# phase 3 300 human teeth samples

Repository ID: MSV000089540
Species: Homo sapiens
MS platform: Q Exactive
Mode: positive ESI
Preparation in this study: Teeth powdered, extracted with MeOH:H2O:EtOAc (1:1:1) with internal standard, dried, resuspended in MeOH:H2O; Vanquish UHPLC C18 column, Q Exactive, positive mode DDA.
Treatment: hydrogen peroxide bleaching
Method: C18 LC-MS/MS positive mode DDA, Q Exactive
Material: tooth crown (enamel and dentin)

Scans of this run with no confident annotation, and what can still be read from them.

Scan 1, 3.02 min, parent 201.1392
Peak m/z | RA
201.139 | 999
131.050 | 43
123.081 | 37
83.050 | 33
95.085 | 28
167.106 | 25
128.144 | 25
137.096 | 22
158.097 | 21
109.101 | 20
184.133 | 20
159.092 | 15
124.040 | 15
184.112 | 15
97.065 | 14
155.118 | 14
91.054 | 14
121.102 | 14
Tentative composition C13H17N2+. This scan alone may not settle the call.

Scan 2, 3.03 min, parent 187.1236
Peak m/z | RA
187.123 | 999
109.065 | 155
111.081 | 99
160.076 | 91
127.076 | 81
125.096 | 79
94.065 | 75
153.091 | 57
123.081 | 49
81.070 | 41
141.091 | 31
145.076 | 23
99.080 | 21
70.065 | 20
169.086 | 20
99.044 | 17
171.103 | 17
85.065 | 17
Tentative composition C12H15N2+. Another ion of the same compound would help confirm this.

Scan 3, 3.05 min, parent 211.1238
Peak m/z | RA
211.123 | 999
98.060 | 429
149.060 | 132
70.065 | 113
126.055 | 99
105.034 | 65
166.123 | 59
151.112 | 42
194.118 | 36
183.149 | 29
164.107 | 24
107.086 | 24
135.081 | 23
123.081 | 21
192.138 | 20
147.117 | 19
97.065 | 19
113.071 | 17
By mass alone: 107.086 C8H11+.

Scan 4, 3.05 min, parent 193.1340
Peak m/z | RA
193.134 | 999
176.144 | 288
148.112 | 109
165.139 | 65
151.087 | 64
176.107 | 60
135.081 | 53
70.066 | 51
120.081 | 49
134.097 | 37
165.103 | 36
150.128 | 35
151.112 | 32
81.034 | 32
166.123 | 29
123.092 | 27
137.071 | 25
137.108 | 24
Tentative composition C11H17N2O+. This scan alone may not settle the call.
Annotated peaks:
- 70.066: C4H8N+
- 81.034: C5H5O+
- 120.081: C8H10N+ (C3H7NO lost)
- 123.092: C7H11N2+ (C4H6O lost)
- 134.097: C9H12N+ (C2H5NO lost)
- 135.081: C9H11O+ (C2H6N2 lost)
- 137.071: C7H9N2O+ (C4H8 lost)
- 137.108: C8H13N2+ (C3H4O lost)
- 148.112: C10H14N+ (CH3NO lost)
- 150.128: C10H16N+ (HNCO lost)
- 151.087: C8H11N2O+ (C3H6 lost)
- 151.112: C10H15O+ (CH2N2 lost)
- 165.103: C9H13N2O+ (C2H4 lost)
- 165.139: C10H17N2+ (CO lost)
- 166.123: C10H16NO+ (HCN lost)
- 176.107: C11H14NO+ (NH3 lost)
- 193.134: C11H17N2O+ precursor

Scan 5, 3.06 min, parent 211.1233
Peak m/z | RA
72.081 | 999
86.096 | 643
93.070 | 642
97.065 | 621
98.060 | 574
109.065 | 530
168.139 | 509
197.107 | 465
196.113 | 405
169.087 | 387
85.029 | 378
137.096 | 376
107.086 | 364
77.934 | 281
Tentative composition C14H15N2+. Much of the strong signal is not assigned to this ion.

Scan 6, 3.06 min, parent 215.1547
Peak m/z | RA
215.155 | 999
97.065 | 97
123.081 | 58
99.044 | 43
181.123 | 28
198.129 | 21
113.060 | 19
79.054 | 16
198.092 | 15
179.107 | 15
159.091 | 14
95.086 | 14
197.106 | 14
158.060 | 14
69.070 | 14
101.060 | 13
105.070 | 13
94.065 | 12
Tentative composition C14H19N2+. This scan alone may not settle the call.

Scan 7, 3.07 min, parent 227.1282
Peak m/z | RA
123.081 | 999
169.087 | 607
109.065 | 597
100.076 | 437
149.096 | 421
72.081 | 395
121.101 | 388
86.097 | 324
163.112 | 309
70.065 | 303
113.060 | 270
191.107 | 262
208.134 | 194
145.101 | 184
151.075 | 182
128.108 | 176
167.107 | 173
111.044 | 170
Precursor loses 2 H2O to 191.107, C2H4O2 to 167.107, CH2O2 + H2O to 163.112. By mass alone: 169.087 C9H13O3+, 163.112 C11H15O+, 149.096 C10H13O+, 123.081 C8H11O+, 121.101 C9H13+, 113.060 C6H9O2+, 111.044 C6H7O2+, 109.065 C7H9O+, 86.097 C5H12N+, 72.081 C4H10N+, 70.065 C4H8N+.

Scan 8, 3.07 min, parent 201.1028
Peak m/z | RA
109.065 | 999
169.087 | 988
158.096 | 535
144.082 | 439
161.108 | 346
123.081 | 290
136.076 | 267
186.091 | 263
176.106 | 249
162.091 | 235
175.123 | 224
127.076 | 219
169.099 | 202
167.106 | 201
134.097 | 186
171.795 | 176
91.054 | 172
Ion C12H13N2O+, likely [M+H]+ of C12H12N2O; structure open. This scan alone may not settle the call.
Annotated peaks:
- 91.054: C7H7+
- 109.065: C7H9O+ (C5H4N2 lost)
- 123.081: C8H11O+ (C4H2N2 lost)
- 134.097: C9H12N+ (C3HNO lost)
- 136.076: C8H10NO+ (C4H3N lost)
- 144.082: C10H10N+ (C2H3NO lost)
- 158.096: C11H12N+ (HNCO lost)
- 162.091: C10H12NO+ (C2HN lost)
